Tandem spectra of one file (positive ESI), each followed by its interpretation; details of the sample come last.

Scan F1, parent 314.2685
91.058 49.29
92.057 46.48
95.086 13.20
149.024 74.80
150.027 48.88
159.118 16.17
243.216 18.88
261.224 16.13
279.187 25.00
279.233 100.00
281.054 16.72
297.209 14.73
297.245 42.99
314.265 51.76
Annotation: Losses from the precursor: H2O + NH3 to 279.233. Small ions: 95.086 C7H11+. Formula: undetermined. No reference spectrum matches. Elutes at 0.1 min.

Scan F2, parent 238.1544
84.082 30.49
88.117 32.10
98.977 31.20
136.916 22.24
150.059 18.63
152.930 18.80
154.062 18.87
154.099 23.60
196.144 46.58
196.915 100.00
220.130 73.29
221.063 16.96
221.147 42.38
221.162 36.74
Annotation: Losses from the precursor: C2H2O to 196.144. Small ions: 84.082 C5H10N+. Possible markers: 84.082 (lysine or pipecolate immonium). Formula: undetermined. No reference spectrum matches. Elutes at 0.1 min.

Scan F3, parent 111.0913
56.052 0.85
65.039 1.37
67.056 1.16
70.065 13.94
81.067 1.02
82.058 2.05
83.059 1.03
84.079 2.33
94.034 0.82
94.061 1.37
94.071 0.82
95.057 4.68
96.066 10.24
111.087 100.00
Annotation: Small ions: 70.065 C4H8N+, 67.056 C5H7+, 65.039 C5H5+. Possible markers: 70.065 (proline immonium). Formula: undetermined. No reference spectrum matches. Elutes at 0.2 min.

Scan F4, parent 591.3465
89.061 12.54
133.087 14.90
177.114 9.28
415.253 9.19 <C22H39O5S+>
459.283 7.71
507.292 8.37
573.996 11.29
574.319 21.26 <C32H48NO6S+ loss of NH3>
579.672 15.52
582.595 7.73
582.835 40.45
585.350 10.78
586.853 9.71
591.347 100.00 <precursor>
Annotation: Best ion formula, uncertain: C32H51N2O6S+. This spectrum alone may not be enough to confirm it. Elutes at 0.3 min.

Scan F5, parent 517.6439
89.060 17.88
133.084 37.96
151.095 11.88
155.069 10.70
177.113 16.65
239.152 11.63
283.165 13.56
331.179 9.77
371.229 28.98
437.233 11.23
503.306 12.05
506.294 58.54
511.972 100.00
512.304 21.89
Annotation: Small ions: 89.060 C4H9O2+. Possible markers: 89.060 (polyethylene glycol unit). Formula: undetermined. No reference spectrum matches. Elutes at 0.3 min.

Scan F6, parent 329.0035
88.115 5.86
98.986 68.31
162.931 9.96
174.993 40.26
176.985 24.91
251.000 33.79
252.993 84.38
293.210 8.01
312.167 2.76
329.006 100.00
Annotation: Reads as inorganic or metal-containing ion. A better scan would help confirm this. Elutes at 0.1 min.

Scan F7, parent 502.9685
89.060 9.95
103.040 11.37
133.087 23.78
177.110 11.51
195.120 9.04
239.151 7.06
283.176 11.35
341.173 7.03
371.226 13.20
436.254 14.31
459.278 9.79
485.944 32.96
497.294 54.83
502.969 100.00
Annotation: Losses from the precursor: NH3 to 485.944. Small ions: 89.060 C4H9O2+. Possible markers: 89.060 (polyethylene glycol unit). Formula: undetermined. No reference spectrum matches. Elutes at 0.3 min.

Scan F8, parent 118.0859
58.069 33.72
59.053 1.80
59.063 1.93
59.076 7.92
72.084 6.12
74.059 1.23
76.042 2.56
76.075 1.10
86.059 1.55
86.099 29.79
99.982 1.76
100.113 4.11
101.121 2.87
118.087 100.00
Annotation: Composition C5H12NO2+; not identified further. Elutes at 0.3 min.

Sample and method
Organism: Homo sapiens
Sample metadata: dose: 1 uM; material: white adipose tissue; time: 7 days; method: positive ion mode
Data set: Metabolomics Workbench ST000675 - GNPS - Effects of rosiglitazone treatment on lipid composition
